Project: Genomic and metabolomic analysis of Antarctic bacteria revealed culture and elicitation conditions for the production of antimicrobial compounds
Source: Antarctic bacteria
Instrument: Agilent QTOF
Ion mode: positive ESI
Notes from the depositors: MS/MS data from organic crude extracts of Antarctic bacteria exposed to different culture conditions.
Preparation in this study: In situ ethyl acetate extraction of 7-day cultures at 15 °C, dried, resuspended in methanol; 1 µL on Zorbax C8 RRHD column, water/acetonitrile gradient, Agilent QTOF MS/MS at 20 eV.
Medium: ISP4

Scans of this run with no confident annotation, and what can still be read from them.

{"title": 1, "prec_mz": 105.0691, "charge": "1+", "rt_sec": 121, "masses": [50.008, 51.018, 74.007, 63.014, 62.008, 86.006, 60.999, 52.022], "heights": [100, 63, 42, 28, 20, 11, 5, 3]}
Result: The ion is C8H9+. Some main peaks are unassigned, so the spectrum may be mixed.

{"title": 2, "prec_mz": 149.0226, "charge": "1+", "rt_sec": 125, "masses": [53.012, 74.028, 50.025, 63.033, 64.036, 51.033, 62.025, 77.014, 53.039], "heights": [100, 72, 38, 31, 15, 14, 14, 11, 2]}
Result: Tentative composition C8H5O3+. Some main peaks are unassigned, so the spectrum may be mixed.

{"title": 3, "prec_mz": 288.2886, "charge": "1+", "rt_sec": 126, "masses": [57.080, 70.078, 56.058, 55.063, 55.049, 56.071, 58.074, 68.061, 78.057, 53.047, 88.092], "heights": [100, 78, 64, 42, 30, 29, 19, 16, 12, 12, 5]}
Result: The ion is C17H38NO2+. This scan alone may not settle the call. Some main peaks are unassigned, so the spectrum may be mixed.

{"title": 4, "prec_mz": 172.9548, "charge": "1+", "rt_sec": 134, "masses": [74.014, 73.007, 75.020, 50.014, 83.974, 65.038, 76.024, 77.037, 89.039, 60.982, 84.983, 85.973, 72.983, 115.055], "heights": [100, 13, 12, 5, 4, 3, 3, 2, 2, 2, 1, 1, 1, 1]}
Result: Formula candidates: C7H3Cl2O+ (score 0.93, explains 55%). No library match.

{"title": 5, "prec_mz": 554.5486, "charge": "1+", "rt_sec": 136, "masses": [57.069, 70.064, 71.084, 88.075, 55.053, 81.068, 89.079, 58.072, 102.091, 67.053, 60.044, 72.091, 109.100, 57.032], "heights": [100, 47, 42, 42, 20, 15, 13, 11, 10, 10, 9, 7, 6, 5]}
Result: Fragments: 109.100 C8H13+, 81.068 C6H9+, 71.084 C5H11+, 67.053 C5H7+, 57.069 C4H9+, 55.053 C4H7+. Tentative composition C35H72NO3+. Estimated probability 0.88.

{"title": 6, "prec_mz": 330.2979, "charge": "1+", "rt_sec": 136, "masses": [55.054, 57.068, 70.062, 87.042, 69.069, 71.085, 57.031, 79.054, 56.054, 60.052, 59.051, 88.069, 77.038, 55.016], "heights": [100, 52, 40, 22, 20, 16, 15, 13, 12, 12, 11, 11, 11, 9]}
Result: Main product ions: 71.085 C5H11+, 69.069 C5H9+, 57.068 C4H9+, 55.054 C4H7+. Tentative composition C19H40NO3+. Estimated probability 0.86.

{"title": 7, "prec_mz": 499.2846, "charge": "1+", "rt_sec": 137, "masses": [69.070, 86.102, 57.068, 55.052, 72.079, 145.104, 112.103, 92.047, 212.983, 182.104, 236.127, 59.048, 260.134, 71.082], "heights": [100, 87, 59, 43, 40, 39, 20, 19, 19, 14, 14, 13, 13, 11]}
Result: The ion is C24H44NaO9+. Another ion of the same compound would help confirm this. Some main peaks are unassigned, so the spectrum may be mixed.

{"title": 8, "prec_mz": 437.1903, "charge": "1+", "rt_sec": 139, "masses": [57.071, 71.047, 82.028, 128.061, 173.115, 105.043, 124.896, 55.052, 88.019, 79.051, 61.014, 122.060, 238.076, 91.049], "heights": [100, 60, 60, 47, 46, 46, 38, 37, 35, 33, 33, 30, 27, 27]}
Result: Tentative composition C24H30NaO6+. This scan alone may not settle the call. Some main peaks are unassigned, so the spectrum may be mixed.

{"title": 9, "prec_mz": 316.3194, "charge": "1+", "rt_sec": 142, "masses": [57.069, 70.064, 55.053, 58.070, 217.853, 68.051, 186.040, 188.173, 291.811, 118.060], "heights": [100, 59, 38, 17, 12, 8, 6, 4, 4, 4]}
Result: Main product ions: 70.064 C4H8N+, 57.069 C4H9+, 55.053 C4H7+. [M+H]+ of C19H41NO2; a weak lead is 2-[2-hydroxyethyl(pentadecyl)amino]ethanol, CCCCCCCCCCCCCCCN(CCO)CCO or something close to it. Class: Organonitrogen compounds. Estimated probability 0.55.
Chance of each structure for C19H41NO2 [M+H]+: 2-[2-hydroxyethyl(pentadecyl)amino]ethanol, CCCCCCCCCCCCCCCN(CCO)CCO 0.55; other 0.45

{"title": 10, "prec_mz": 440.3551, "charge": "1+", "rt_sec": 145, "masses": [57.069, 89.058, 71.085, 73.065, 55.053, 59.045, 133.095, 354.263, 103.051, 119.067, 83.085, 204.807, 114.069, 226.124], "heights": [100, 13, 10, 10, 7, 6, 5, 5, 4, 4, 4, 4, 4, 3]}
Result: Fragments: 89.058 C4H9O2+, 73.065 C4H9O+, 71.085 C5H11+, 57.069 C4H9+. C22H50NO7+; most likely C22H46O7 as [M+NH4]+. No structure assigned. Class: Organooxygen compounds. Estimated probability 0.82.
Chance of each structure for C22H46O7 [M+NH4]+: CCCCCCCCCCOCCOCCOCCOCCOCCOCCO 0.50; other 0.50

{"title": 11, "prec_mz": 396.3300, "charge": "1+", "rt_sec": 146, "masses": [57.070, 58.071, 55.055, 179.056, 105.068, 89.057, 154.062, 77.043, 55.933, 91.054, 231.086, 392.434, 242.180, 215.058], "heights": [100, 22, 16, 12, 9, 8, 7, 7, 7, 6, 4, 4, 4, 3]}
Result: C20H46NO6+; most likely C20H42O6 as [M+NH4]+. No structure assigned. This scan alone may not settle the call. Estimated probability 0.71.
Chance of each structure for C20H42O6 [M+NH4]+: 2-[2-[2-[2-(2-decoxyethoxy)ethoxy]ethoxy]ethoxy]ethanol, CCCCCCCCCCOCCOCCOCCOCCOCCO 0.27; 2-[2-[12-[2-(2-hydroxyethoxy)ethoxy]dodecoxy]ethoxy]ethanol, OCCOCCOCCCCCCCCCCCCOCCOCCO 0.06; other 0.67

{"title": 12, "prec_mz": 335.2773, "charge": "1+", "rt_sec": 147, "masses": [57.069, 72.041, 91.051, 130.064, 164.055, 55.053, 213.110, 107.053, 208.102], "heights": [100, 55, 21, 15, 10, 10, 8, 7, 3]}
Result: C18H39O5+; most likely C18H38O5 as [M+H]+. No structure assigned. Class: Organooxygen compounds. This scan alone may not settle the call. Estimated probability 0.92.
Chance of each structure for C18H38O5 [M+H]+: 2-[2-[2-(2-decoxyethoxy)ethoxy]ethoxy]ethanol, CCCCCCCCCCOCCOCCOCCOCCO 0.42; 2-[2-[2-[2-(3-methylnonoxy)ethoxy]ethoxy]ethoxy]ethanol, CCCCCCC(C)CCOCCOCCOCCOCCO 0.05; other 0.53

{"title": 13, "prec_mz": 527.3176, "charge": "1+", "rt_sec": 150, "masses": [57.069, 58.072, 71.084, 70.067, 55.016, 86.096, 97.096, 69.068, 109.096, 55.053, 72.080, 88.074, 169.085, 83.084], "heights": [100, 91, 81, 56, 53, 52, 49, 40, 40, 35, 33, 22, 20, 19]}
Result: Low-mass fragments fit 71.084 C5H11+, 57.069 C4H9+, 55.016 C3H3O+. No formula scored well. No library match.

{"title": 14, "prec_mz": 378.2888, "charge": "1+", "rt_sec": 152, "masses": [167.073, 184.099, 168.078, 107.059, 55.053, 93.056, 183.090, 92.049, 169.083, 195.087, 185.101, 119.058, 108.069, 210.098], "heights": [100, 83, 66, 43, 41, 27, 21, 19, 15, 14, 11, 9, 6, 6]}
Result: Low-mass fragments fit 92.049 C6H6N+, 55.053 C4H7+. No formula scored well. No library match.

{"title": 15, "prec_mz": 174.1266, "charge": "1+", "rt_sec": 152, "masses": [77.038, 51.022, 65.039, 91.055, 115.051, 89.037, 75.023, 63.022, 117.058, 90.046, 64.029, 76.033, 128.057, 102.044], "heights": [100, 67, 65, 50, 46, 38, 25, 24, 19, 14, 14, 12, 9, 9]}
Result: Fragment formulas: 91.055 C7H7+, 89.037 C7H5+, 77.038 C6H5+, 65.039 C5H5+, 63.022 C5H3+, 51.022 C4H3+. Tentatively 2,2,4-Trimethyl-1,2-dihydroquinoline, CC1=CC(C)(C)Nc2ccccc21 (C12H15N, [M+H]+). Estimated probability 0.56.
Chance of each structure for C12H15N [M+H]+: 2,2,4-Trimethyl-1,2-dihydroquinoline, CC1=CC(C)(C)Nc2ccccc21 0.56; other 0.44

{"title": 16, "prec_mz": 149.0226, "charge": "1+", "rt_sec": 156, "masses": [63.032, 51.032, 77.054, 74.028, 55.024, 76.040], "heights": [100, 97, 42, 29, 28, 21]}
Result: Tentative composition C8H5O3+. Some main peaks are unassigned, so the spectrum may be mixed.

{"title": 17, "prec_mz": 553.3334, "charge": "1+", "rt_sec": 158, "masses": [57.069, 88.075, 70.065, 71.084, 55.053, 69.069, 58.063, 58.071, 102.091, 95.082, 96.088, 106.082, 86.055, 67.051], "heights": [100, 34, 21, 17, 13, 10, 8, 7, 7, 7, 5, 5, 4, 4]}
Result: Low-mass fragments fit 88.075 C4H10NO+, 70.065 C4H8N+, 57.069 C4H9+. Commonly read as 70.065 (proline immonium), though other structures fit. No formula scored well. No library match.

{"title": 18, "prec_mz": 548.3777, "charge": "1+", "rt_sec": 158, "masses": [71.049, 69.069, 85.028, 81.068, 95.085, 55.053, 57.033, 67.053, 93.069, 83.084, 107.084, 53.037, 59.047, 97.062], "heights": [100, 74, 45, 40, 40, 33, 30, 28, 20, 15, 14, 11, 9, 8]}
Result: Fragment formulas: 71.049 C4H7O+, 69.069 C5H9+. C28H54NO9+; most likely C28H50O9 as [M+NH4]+. No structure assigned. Estimated probability 0.80.

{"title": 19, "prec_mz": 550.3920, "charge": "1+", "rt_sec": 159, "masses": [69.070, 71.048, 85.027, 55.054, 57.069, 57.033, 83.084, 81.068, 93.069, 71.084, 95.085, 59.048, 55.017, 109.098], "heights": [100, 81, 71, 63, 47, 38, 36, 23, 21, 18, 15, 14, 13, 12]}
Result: Assigned ions: 85.027 C4H5O2+, 71.048 C4H7O+, 69.070 C5H9+. [M+NH4]+ of C28H52O9; a weak lead is CCCCCCCCC(CC(=O)O)OC(=O)CC(CCCCCCCC)OC1OC(C)C(O)C(O)C1O or something close to it. Estimated probability 0.50.

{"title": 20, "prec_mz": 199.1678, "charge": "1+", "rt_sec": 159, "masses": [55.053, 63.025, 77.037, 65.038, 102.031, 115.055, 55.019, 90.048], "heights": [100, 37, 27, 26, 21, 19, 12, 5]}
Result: Fragments: 77.037 C6H5+, 55.053 C4H7+. C12H23O2+; most likely C12H22O2 as [M+H]+. No structure assigned. Estimated probability 0.88.

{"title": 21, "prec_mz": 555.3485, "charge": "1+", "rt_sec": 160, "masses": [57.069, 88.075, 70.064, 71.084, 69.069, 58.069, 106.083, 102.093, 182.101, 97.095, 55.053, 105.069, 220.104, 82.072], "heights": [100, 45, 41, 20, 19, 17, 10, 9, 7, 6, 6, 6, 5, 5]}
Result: Low-mass fragments fit 88.075 C4H10NO+, 70.064 C4H8N+, 57.069 C4H9+. Commonly read as 70.064 (proline immonium), though other structures fit. No formula scored well. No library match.

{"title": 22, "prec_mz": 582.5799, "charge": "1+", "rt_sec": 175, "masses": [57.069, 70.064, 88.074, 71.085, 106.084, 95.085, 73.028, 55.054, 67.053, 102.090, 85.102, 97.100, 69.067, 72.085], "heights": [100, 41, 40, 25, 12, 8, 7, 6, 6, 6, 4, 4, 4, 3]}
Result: Formula candidates: C37H76NO3+ (score 0.82, explains 80%). If right, neutral C37H75NO3, [M+H]+. Assuming C37H76NO3+: fragments: 70.064 C4H8N+, 57.069 C4H9+. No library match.

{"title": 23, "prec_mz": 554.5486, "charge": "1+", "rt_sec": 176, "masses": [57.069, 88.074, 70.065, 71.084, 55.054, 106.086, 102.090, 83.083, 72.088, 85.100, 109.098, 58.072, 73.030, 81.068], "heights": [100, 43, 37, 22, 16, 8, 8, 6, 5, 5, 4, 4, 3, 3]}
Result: Fragments: 85.100 C6H13+, 71.084 C5H11+, 57.069 C4H9+, 55.054 C4H7+. Tentative composition C35H72NO3+. Estimated probability 0.88.

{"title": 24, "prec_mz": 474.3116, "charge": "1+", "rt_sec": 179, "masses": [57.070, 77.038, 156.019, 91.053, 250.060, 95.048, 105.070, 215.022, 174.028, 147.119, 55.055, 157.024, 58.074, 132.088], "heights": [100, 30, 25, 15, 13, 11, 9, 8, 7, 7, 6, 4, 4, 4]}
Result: Peaks explained: 250.060 C12H13NO3P+, 91.053 C7H7+, 77.038 C6H5+, 57.070 C4H9+. Tentative composition C28H45NO3P+. Class: Benzene and substituted derivatives. Estimated probability 0.79.
Chance of each structure for C28H44NO3P [M+H]+: CC(C)(C)c1ccc(OP(N)(=O)Oc2ccc(C(C)(C)C)cc2C(C)(C)C)c(C(C)(C)C)c1 (in silico) 0.15; other 0.85

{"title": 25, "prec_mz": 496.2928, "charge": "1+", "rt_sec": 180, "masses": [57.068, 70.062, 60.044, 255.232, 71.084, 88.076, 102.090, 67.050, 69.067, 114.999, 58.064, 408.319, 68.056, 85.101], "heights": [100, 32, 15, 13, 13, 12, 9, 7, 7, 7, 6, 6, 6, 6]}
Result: Tentative composition C28H44NNaO3P+. Another ion of the same compound would help confirm this. Estimated probability 0.78.

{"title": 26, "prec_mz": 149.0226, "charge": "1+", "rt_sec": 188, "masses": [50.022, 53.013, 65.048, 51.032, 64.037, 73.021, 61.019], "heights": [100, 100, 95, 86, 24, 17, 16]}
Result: Tentative composition C8H5O3+. This scan alone may not settle the call. Some main peaks are unassigned, so the spectrum may be mixed.

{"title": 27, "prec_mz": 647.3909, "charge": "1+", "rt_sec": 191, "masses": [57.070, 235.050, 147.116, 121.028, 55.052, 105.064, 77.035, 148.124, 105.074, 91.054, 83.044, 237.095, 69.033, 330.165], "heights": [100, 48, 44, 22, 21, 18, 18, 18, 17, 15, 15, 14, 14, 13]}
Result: Low-mass fragments fit 105.064 C3H9N2O2+, 57.070 C4H9+. No formula scored well. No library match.

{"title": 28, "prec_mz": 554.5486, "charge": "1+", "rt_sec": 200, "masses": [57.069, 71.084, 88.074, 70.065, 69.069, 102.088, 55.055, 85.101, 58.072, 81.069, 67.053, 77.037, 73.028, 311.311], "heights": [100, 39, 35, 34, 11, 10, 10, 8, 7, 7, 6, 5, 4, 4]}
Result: Main product ions: 71.084 C5H11+, 69.069 C5H9+, 57.069 C4H9+, 55.055 C4H7+. Tentative composition C35H72NO3+. Estimated probability 0.88.

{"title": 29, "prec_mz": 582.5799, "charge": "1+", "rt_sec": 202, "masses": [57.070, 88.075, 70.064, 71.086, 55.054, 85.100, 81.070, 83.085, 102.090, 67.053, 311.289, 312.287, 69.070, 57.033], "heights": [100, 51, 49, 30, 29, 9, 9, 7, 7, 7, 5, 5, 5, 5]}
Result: Formula candidates: C37H76NO3+ (score 0.80, explains 86%). If right, neutral C37H75NO3, [M+H]+. Assuming C37H76NO3+: main product ions: 88.075 C4H10NO+, 70.064 C4H8N+, 57.070 C4H9+. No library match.

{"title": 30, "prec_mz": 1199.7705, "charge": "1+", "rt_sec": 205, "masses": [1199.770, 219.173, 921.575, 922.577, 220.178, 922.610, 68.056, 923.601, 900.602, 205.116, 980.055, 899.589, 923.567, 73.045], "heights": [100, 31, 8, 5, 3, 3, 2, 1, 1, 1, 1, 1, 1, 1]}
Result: [M+Na]+ of C73H108O12, probably Antioxidant 1010, CC(C)(C)c1cc(CCC(=O)OCC(COC(=O)CCc2cc(C(C)(C)C)c(O)c(C(C)(C)C)c2)(COC(=O)CCc2cc(C(C)(C)C)c(O)c(C(C)(C)C)c2)COC(=O)CCc2cc(C(C)(C)C)c(O)c(C(C)(C)C)c2)cc(C(C)(C)C)c1O. Estimated probability 0.89.
Chance of each structure for C73H108O12 [M+Na]+: Antioxidant 1010, CC(C)(C)c1cc(CCC(=O)OCC(COC(=O)CCc2cc(C(C)(C)C)c(O)c(C(C)(C)C)c2)(COC(=O)CCc2cc(C(C)(C)C)c(O)c(C(C)(C)C)c2)COC(=O)CCc2cc(C(C)(C)C)c(O)c(C(C)(C)C)c2)cc(C(C)(C)C)c1O 0.89; other 0.11
